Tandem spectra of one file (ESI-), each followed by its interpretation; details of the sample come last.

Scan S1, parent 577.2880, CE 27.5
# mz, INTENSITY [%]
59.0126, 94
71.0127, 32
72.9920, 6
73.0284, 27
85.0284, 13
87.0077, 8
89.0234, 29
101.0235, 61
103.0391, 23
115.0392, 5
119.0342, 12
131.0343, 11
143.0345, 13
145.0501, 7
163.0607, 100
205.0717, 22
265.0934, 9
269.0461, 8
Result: Tentative formulas, best first: C28H41N4O9- (score 0.11, explains 94%). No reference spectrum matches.

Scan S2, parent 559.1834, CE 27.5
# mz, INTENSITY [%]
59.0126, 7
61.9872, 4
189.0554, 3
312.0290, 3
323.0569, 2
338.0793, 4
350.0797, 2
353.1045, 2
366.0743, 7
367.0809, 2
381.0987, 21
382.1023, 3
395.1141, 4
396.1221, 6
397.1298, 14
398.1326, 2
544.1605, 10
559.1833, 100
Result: Mass differences fit C6H10O5 to 397.1298. Tentative formulas, best first: C29H27N4O8- (score 0.09, explains 84%). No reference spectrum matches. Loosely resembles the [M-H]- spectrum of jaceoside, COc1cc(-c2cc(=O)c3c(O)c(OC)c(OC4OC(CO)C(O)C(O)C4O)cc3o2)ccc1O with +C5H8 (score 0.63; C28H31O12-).

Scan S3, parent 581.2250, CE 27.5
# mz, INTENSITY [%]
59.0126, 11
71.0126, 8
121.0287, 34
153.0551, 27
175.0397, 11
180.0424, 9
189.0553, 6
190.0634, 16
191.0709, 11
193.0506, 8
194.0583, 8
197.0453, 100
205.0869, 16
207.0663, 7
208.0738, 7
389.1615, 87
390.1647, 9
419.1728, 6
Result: Tentative formulas, best first: C29H33N4O9- (score 0.08, explains 100%). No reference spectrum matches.

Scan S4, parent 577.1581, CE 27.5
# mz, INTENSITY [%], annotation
57.0334, 24, 
59.0126, 4, 
99.0442, 10, 
101.0234, 9, 
117.0338, 21, C8H5O-
119.0494, 24, C8H7O-
125.0237, 14, C6H5O3-
145.0289, 100, C9H5O2-
146.0323, 5, 
163.0395, 24, C9H7O3-
269.0461, 8, C15H9O5-
271.0620, 4, 
349.0932, 4, C17H17O8-
431.1209, 5, C18H23O12-
433.1147, 22, C21H21O10-
475.1254, 28, C23H23O11-
515.1573, 13, C26H27O11- (CH2O3 lost)
577.1556, 5, C27H29O14- (precursor)
Result: Tentatively Cc1occc(=O)c1OC1OC(COC(=O)CC(C)(O)CC(=O)O)C(OC(=O)C=Cc2ccc(O)cc2)C(O)C1O or a related isomer (C27H30O14, [M-H]-). Likely class: Saccharolipids. Confidence 0.50.
Chance of each structure for C27H30O14 [M-H]-: Cc1occc(=O)c1OC1OC(COC(=O)CC(C)(O)CC(=O)O)C(OC(=O)C=Cc2ccc(O)cc2)C(O)C1O: 0.35; Cc1occc(=O)c1OC1OC(COC(=O)CC(C)(O)CC(=O)O)C(O)C(OC(=O)C=Cc2ccc(O)cc2)C1O: 0.10; Cc1occc(=O)c1OC1OC(COC(=O)CC(C)(O)CC(=O)O)C(O)C(O)C1OC(=O)C=Cc1ccc(O)cc1: 0.08; something else: 0.47

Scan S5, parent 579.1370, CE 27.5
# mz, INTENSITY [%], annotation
65.0021, 15, 
72.9920, 69, 
83.0127, 8, 
89.0234, 10, 
93.0336, 8, 
107.0129, 23, 
117.0185, 5, C4H5O4-
119.0494, 43, C8H7O-
125.0236, 6, C6H5O3-
135.0446, 5, C8H7O2-
145.0136, 60, C5H5O5-
151.0031, 100, 
177.0190, 7, C9H5O4-
271.0617, 84, C15H11O5-
272.0650, 7, 
307.0676, 18, C11H15O10-
339.1241, 11, C20H19O5-
459.1159, 15, C19H23O13-
Result: Likely formula C26H28O15 ([M-H]-, ion C26H27O15-). Confidence 0.78.

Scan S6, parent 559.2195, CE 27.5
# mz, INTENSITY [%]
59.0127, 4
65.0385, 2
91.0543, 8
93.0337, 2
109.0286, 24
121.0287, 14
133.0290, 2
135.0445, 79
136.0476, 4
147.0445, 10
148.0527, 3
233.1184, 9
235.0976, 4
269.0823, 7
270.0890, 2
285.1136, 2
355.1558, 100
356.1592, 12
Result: Tentative formulas, best first: C30H31N4O7- (score 0.15, explains 87%). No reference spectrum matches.

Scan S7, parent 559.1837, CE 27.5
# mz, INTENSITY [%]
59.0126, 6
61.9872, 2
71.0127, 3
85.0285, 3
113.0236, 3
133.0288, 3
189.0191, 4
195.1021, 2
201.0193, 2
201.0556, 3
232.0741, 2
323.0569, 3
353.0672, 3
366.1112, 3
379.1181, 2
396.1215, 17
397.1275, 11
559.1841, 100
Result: Tentative formulas, best first: C29H27N4O8- (score 0.19, explains 96%). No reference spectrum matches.

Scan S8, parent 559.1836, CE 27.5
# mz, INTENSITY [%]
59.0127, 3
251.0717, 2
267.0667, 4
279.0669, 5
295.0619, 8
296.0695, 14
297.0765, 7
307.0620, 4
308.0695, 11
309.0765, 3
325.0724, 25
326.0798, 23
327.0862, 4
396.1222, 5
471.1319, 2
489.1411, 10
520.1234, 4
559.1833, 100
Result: Tentative formulas, best first: C28H31O12- (score 0.79, explains 88%). If right, neutral C28H32O12, [M-H]-. Assuming C28H31O12-: assigned ions: 489.1411 C24H25O11-, 471.1319 C24H23O10-, 325.0724 C18H13O6-, 309.0765 C18H13O5-, 307.0620 C18H11O5-, 297.0765 C17H13O5-, 295.0619 C17H11O5-, 279.0669 C17H11O4-, 267.0667 C16H11O4-, 251.0717 C16H11O3-. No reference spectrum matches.

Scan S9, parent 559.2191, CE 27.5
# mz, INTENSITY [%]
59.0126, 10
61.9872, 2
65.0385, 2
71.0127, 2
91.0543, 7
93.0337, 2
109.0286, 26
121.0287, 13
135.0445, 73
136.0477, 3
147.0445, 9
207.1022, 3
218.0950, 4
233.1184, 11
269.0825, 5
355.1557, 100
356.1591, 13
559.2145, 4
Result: Tentative formulas, best first: C30H31N4O7- (score 0.13, explains 87%). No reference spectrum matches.

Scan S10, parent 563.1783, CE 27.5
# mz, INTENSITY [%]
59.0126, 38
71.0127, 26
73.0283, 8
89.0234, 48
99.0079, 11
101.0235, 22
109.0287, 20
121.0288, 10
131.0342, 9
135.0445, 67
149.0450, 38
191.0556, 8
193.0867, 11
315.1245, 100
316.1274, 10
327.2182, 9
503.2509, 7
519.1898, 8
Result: Tentative formulas, best first: C28H27N4O9- (score 0.10, explains 84%). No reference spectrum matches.

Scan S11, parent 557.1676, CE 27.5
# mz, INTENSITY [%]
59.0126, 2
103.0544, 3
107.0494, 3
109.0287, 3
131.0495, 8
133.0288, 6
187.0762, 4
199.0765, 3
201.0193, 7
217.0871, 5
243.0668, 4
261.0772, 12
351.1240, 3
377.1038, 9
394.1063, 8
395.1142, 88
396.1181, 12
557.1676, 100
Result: Mass differences fit C6H10O5 to 395.1142, C6H12O6 to 377.1038. Tentative formulas, best first: C29H25N4O8- (score 0.31, explains 90%). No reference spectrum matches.

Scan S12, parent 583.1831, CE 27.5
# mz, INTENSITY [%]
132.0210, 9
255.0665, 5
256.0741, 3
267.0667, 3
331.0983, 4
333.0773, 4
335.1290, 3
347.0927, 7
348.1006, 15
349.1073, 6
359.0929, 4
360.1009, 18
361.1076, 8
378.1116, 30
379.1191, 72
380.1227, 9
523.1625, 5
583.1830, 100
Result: Tentative formulas, best first: C31H27N4O8- (score 0.29, explains 100%). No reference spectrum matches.

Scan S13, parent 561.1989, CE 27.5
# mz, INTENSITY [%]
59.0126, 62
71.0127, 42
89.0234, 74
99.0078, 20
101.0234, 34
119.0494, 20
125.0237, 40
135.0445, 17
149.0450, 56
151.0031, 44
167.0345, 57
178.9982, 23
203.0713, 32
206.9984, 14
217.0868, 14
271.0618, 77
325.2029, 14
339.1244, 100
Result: Tentative formulas, best first: C29H29N4O8- (score 0.09, explains 90%). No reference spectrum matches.

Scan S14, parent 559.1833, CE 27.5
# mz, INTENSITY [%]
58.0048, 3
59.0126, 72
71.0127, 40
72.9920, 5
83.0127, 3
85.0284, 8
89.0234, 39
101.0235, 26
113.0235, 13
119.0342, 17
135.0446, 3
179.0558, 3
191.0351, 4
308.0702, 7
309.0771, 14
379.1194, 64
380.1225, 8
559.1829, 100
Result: Mass differences fit C6H12O6 to 379.1194. Tentative formulas, best first: C29H27N4O8- (score 0.08, explains 97%). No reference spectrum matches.

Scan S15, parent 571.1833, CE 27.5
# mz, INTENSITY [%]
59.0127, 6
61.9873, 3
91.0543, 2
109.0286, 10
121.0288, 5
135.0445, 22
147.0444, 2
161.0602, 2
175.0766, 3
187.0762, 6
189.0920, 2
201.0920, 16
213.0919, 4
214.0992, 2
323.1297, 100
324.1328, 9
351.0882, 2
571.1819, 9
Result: Tentative formulas, best first: C30H27N4O8- (score 0.09, explains 94%). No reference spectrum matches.

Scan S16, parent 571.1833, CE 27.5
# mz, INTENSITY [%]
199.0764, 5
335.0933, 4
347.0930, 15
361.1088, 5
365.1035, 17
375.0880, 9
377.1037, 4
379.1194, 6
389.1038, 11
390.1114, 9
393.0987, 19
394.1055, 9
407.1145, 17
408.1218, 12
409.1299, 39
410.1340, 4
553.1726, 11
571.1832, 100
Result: Mass differences fit H2O to 553.1726, C6H10O5 to 409.1299. Tentative formulas, best first: C29H31O12- (score 0.83, explains 94%); C30H27N4O8- (score 0.15, explains 96%). If right, neutral C29H32O12, [M-H]-. Assuming C29H31O12-: peaks explained: 553.1726 C29H29O11-, 409.1299 C23H21O7-, 407.1145 C23H19O7-, 393.0987 C22H17O7-, 389.1038 C23H17O6-, 379.1194 C22H19O6-, 377.1037 C22H17O6-, 375.0880 C22H15O6-, 365.1035 C21H17O6-, 361.1088 C22H17O5-, 347.0930 C21H15O5-, 335.0933 C20H15O5-, 199.0764 C13H11O2-. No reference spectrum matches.

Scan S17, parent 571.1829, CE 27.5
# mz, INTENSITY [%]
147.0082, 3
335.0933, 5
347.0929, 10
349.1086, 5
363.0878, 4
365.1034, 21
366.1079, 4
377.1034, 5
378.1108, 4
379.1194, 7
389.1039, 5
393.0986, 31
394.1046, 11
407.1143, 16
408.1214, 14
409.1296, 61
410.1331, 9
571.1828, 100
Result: Mass differences fit C6H10O5 to 409.1296. Tentative formulas, best first: C30H27N4O8- (score 0.16, explains 95%). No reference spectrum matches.

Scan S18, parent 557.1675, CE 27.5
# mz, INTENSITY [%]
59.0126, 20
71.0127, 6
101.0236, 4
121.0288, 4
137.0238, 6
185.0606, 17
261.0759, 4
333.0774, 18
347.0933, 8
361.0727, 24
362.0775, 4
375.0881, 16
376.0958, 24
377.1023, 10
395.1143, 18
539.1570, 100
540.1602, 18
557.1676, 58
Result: Mass differences fit H2O to 539.1570, C6H10O5 to 395.1143. Tentative formulas, best first: C29H25N4O8- (score 0.34, explains 94%). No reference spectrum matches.

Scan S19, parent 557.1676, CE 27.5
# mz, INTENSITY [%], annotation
59.0126, 5, 
61.9872, 3, 
160.0161, 3, 
175.0396, 4, 
188.0111, 6, 
201.0190, 5, 
281.0461, 2, 
297.0408, 6, C16H9O6-
309.0411, 47, C17H9O6-
310.0458, 5, 
325.1087, 6, C19H17O5-
338.1168, 4, 
352.0958, 24, C20H16O6-•
353.1034, 100, C20H17O6-
353.1402, 10, C21H21O5-
354.1070, 11, 
477.2502, 12, 
557.1673, 93, C28H29O12- (precursor)
Result: Tentatively CC(=O)OCC1OC(Oc2cc(O)c3c(=O)c(O)c(-c4ccc(O)cc4)oc3c2CC=C(C)C)C(O)C(O)C1O or a related isomer (C28H30O12, [M-H]-). Confidence 0.50.

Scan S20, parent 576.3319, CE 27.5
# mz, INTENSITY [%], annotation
59.0126, 23, 
78.9579, 7, 
152.9950, 1, 
168.0425, 2, 
224.0698, 1, 
242.0800, 3, 
277.2177, 100, C18H29O2-
278.2213, 9, 
502.2951, 42, C25H45NO7P- (C3H6O2 lost)
503.2985, 6, 
Result: Likely formula C26H48NO7P ([M+CH3COO]-, ion C28H51NO9P-). Likely class: Glycerophospholipids. Confidence 0.85.

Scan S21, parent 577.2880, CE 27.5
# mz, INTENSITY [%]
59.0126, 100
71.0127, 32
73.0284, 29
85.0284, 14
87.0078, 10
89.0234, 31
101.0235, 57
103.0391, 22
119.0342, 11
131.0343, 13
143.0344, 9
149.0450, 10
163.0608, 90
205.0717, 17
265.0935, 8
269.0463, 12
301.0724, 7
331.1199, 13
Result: Tentative formulas, best first: C28H41N4O9- (score 0.13, explains 94%). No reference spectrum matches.

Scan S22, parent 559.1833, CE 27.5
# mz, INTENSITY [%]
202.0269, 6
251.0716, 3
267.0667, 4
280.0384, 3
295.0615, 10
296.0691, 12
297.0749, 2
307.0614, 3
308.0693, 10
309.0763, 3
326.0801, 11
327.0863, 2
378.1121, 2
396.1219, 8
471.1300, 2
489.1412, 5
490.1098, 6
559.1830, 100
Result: Tentative formulas, best first: C29H27N4O8- (score 0.30, explains 91%). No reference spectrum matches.

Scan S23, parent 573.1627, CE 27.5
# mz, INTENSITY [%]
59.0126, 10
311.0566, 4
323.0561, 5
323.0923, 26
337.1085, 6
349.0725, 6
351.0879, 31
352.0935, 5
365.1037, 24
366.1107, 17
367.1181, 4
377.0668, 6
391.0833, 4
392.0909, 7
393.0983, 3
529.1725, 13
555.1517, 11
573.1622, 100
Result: Mass differences fit H2O to 555.1517, CO2 to 529.1725. Tentative formulas, best first: C29H25N4O9- (score 0.35, explains 97%). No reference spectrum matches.

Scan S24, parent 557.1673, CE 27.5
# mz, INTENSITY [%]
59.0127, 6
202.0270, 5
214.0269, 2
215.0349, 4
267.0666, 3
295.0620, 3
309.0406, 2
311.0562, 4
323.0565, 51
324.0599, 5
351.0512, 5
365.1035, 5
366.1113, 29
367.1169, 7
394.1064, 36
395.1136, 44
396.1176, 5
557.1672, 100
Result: Mass differences fit C6H10O5 to 395.1136. Tentative formulas, best first: C29H25N4O8- (score 0.11, explains 93%). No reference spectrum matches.

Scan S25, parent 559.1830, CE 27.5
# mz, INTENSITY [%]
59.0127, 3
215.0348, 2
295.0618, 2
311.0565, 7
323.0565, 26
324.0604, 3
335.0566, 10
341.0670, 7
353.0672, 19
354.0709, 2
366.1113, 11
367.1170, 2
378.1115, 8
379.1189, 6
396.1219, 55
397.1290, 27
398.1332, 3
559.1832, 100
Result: Mass differences fit C6H12O6 to 379.1189. Tentative formulas, best first: C29H27N4O8- (score 0.09, explains 94%). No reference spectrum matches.

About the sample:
Organism listed for the study: Ormosia hosiei
Acquired on: Q Exactive
Dataset: Reference metabolome of Ormosia hosiei, several tissues, redundant spectra removed
